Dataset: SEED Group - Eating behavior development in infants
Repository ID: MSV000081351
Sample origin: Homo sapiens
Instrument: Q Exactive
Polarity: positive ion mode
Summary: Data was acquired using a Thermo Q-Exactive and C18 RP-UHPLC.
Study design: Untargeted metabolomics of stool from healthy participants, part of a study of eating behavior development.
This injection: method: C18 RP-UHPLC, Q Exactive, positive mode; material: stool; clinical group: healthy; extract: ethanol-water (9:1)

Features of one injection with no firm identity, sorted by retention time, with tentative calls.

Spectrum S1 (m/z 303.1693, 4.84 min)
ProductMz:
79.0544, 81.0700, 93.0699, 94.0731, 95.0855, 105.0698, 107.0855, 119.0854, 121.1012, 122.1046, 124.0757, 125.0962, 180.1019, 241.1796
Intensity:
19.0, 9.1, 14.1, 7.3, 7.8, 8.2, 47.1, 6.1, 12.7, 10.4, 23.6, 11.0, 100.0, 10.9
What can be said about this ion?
Candidate ion formulas, none certain: C17H23N2O3+ (87% of fragment height). Small ions: 121.1012 C9H13+, 119.0854 C9H11+, 107.0855 C8H11+, 105.0698 C8H9+, 95.0855 C7H11+, 93.0699 C7H9+, 81.0700 C6H9+, 79.0544 C6H7+.

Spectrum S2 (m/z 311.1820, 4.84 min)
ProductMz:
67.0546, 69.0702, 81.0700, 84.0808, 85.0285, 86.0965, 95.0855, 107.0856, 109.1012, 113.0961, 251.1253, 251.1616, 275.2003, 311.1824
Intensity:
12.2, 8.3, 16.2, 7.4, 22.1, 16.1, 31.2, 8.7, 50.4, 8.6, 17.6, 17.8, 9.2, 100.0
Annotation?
Precursor loses C2H4O2 to 251.1616. Small ions: 109.1012 C8H13+, 107.0856 C8H11+, 95.0855 C7H11+, 86.0965 C5H12N+, 85.0285 C4H5O2+, 84.0808 C5H10N+, 81.0700 C6H9+, 69.0702 C5H9+, 67.0546 C5H7+. Often a marker: 86.0965 (leucine or isoleucine immonium); isomers are possible.

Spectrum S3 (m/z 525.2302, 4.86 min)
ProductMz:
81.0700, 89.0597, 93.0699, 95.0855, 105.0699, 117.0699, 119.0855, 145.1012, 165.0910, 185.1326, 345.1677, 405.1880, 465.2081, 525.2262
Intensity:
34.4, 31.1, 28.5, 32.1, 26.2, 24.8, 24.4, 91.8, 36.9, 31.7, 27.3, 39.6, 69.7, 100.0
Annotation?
Candidate ion formulas, none certain: C21H37N2O13+ (100% of fragment height). Precursor loses C2H4O2 to 465.2081, C6H12O6 to 345.1677. Small ions: 145.1012 C11H13+, 119.0855 C9H11+, 117.0699 C9H9+, 105.0699 C8H9+, 95.0855 C7H11+, 93.0699 C7H9+, 89.0597 C4H9O2+, 81.0700 C6H9+. Often a marker: 89.0597 (polyethylene glycol unit); isomers are possible.

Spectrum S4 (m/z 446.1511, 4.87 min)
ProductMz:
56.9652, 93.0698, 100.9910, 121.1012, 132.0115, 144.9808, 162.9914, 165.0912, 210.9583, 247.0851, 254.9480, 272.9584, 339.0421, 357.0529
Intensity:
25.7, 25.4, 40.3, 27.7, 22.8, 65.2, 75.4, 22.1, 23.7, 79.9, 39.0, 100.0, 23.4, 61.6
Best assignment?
Best ion formula, uncertain: C16H24N5O10+. The call may need more than this one scan.

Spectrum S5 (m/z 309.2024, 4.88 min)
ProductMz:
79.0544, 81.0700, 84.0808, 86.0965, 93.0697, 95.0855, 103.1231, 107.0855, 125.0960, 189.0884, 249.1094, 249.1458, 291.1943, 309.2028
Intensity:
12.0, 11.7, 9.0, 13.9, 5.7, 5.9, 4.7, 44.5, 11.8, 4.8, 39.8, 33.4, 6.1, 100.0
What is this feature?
Small ions: 107.0855 C8H11+, 103.1231 C5H15N2+, 95.0855 C7H11+, 93.0697 C7H9+, 86.0965 C5H12N+, 84.0808 C5H10N+, 81.0700 C6H9+, 79.0544 C6H7+. Often a marker: 86.0965 (leucine or isoleucine immonium), 84.0808 (lysine or pipecolate immonium); isomers are possible.

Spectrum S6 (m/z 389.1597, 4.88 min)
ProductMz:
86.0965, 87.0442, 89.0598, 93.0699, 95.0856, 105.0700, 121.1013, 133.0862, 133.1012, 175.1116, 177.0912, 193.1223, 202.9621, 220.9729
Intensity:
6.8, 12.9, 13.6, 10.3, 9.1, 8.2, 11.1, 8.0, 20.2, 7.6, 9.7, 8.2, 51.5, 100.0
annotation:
-, C4H7O2+, C4H9O2+, C7H9+, C7H11+, C8H9+, C9H13+, -, -, C12H15O+, C11H13O2+, C12H17O2+, C4H4NaO6S+, C4H6NaO7S+
Best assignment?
Best ion formula, uncertain: C16H30NaO7S+.
Possible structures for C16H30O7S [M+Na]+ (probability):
- 1,4-di(hexan-2-yloxy)-1,4-dioxobutane-2-sulfonic acid, CCCCC(C)OC(=O)CC(C(=O)OC(C)CCCC)S(=O)(=O)O, p=10%
- CC(C)CC(C)OC(=O)CC(C(=O)OC(C)CC(C)C)S(=O)(=O)O, p=5%
- other, p=85%

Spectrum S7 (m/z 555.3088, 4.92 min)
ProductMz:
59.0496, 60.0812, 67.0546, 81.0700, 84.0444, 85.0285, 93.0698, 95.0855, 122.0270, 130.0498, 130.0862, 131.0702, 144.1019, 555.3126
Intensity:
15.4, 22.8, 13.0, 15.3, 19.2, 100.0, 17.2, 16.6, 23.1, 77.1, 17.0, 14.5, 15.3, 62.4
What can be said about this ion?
Candidate ion formulas, none certain: C28H47N2O7S+ (100% of fragment height). Small ions: 130.0498 C5H8NO3+, 95.0855 C7H11+, 93.0698 C7H9+, 85.0285 C4H5O2+, 84.0444 C4H6NO+, 81.0700 C6H9+, 67.0546 C5H7+, 60.0812 C3H10N+, 59.0496 C3H7O+. Often a marker: 85.0285 (the acylcarnitine marker), 84.0444 (glutamate or glutamine fragment); isomers are possible.

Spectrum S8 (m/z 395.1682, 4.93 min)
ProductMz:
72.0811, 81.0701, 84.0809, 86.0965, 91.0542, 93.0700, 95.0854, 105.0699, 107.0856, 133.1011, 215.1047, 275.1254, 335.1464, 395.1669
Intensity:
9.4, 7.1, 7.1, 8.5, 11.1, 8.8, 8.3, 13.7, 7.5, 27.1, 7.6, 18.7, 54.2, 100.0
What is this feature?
Precursor loses C2H4O2 to 335.1464, C6H12O6 to 215.1047. Small ions: 107.0856 C8H11+, 105.0699 C8H9+, 95.0854 C7H11+, 93.0700 C7H9+, 91.0542 C7H7+, 86.0965 C5H12N+, 84.0809 C5H10N+, 81.0701 C6H9+, 72.0811 C4H10N+. Often a marker: 91.0542 (benzyl or tropylium), 86.0965 (leucine or isoleucine immonium); isomers are possible.

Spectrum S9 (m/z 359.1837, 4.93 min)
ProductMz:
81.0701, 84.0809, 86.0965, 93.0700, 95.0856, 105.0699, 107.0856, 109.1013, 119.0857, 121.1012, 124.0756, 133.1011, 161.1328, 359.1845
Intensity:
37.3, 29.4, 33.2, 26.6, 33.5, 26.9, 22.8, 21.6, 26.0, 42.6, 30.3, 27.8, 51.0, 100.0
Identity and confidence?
Small ions: 161.1328 C12H17+, 121.1012 C9H13+, 119.0857 C9H11+, 109.1013 C8H13+, 107.0856 C8H11+, 105.0699 C8H9+, 95.0856 C7H11+, 93.0700 C7H9+, 86.0965 C5H12N+, 84.0809 C5H10N+, 81.0701 C6H9+. Often a marker: 86.0965 (leucine or isoleucine immonium), 84.0809 (lysine or pipecolate immonium); isomers are possible.

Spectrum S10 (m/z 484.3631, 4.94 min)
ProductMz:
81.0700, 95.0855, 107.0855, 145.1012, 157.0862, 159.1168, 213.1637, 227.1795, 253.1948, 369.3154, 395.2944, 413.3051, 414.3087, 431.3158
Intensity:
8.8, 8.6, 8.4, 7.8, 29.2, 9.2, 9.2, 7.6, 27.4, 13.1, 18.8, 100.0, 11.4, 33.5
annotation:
C6H9+, C7H11+, C8H11+, C11H13+, C8H13O3+, C12H15+, C16H21+, C17H23+, C19H25+, C26H41O+, C27H39O2+ loss of H11NO4, C27H41O3+ loss of H9NO3, -, C27H43O4+ loss of 2 H2O + NH3
Identity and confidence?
Likely CC(CCC(O)C(C)C(=O)O)C1CCC2C3C(O)CC4CC(O)CCC4(C)C3CC(O)C12C or a close isomer (C27H46O6, [M+NH4]+).
Possible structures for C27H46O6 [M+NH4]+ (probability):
- CC(CCC(O)C(C)C(=O)O)C1CCC2C3C(O)CC4CC(O)CCC4(C)C3CC(O)C12C, p=31%
- CC(CCC(O)C(C)C(=O)O)C1C(O)CC2C3C(O)CC4CC(O)CCC4(C)C3CCC21C, p=6%
- CCC1C(O)C2C(CC(O)C3(C)C(C(C)CC(CO)C(=O)O)CCC23)C2(C)CCC(O)CC12, p=4%
- CC(CCC(O)C(C)C(=O)O)C1CCC2C3CC(O)C4CC(O)CCC4(C)C3CC(O)C12C, p=3%
- other, p=56%

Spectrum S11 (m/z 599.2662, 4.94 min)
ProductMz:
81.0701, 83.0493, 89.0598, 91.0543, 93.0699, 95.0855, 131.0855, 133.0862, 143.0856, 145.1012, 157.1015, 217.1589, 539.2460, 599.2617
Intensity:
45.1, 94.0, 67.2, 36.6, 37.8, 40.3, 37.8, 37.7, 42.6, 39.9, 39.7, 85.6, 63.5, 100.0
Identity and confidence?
Precursor loses C2H4O2 to 539.2460. Small ions: 157.1015 C12H13+, 145.1012 C11H13+, 143.0856 C11H11+, 131.0855 C10H11+, 95.0855 C7H11+, 93.0699 C7H9+, 91.0543 C7H7+, 89.0598 C4H9O2+, 81.0701 C6H9+. Often a marker: 91.0543 (benzyl or tropylium), 89.0598 (polyethylene glycol unit); isomers are possible.

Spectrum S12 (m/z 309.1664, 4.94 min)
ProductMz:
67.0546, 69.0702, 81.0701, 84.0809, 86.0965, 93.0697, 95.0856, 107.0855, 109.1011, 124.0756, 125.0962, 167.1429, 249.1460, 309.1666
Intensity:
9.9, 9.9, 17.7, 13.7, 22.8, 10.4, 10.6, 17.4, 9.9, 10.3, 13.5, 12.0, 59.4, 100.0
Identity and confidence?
Candidate ion formulas, none certain: C12H25N2O7+ (88% of fragment height). Precursor loses C2H4O2 to 249.1460. Small ions: 109.1011 C8H13+, 107.0855 C8H11+, 95.0856 C7H11+, 93.0697 C7H9+, 86.0965 C5H12N+, 84.0809 C5H10N+, 81.0701 C6H9+, 69.0702 C5H9+, 67.0546 C5H7+. Often a marker: 86.0965 (leucine or isoleucine immonium), 84.0809 (lysine or pipecolate immonium); isomers are possible.

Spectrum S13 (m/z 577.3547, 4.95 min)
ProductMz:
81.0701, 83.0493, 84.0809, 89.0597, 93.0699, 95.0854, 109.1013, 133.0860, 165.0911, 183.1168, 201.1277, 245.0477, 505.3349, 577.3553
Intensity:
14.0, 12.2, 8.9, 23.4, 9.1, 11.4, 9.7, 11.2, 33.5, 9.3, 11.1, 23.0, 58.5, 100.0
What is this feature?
Small ions: 109.1013 C8H13+, 95.0854 C7H11+, 93.0699 C7H9+, 89.0597 C4H9O2+, 84.0809 C5H10N+, 81.0701 C6H9+. Often a marker: 89.0597 (polyethylene glycol unit), 84.0809 (lysine or pipecolate immonium); isomers are possible.

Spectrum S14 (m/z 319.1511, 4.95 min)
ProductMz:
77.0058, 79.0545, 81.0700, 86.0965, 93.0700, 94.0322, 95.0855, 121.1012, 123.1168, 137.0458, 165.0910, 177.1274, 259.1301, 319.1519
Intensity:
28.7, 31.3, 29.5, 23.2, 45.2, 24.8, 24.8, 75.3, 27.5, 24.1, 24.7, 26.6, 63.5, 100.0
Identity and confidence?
Precursor loses C2H4O2 to 259.1301. Small ions: 123.1168 C9H15+, 121.1012 C9H13+, 95.0855 C7H11+, 93.0700 C7H9+, 86.0965 C5H12N+, 81.0700 C6H9+, 79.0545 C6H7+. Often a marker: 86.0965 (leucine or isoleucine immonium); isomers are possible.

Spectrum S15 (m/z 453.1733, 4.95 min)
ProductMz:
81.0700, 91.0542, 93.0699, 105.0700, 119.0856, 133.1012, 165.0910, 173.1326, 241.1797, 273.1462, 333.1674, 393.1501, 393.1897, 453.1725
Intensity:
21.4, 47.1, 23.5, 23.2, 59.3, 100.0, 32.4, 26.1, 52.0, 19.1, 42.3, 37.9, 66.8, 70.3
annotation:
C6H9+, C7H7+, C7H9+, C8H9+, C9H11+, -, C10H13O2+, C13H17+, C14H25O3+, C15H22NaO3+, C17H26NaO5+, C18H26NaO8+ loss of C2H4O2, -, C20H30NaO10+ precursor
Best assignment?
Ion C20H30NaO10+, likely [M+Na]+ of C20H30O10; structure open.
Possible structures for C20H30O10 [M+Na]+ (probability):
- CC(=O)OC(C)CC(CC(CC1CC(OC(C)=O)CC(=O)O1)OC(C)=O)OC(C)=O, p=22%
- CC(=O)OCC1C(COC(C)=O)C(COC(C)=O)C(COC(C)=O)C1COC(C)=O, p=4%
- other, p=74%
